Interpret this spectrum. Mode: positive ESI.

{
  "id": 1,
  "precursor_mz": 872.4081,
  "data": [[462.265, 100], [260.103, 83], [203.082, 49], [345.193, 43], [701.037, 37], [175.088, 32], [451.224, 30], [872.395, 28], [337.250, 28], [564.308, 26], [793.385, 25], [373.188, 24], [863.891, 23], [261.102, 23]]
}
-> No annotation. RT 353 s.

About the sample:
Source: Mus musculus
Acquired on: maXis
Preparation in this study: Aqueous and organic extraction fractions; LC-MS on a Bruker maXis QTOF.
Extract: aqueous
Data set: Mouse dataset
Keywords: Mouse
Repository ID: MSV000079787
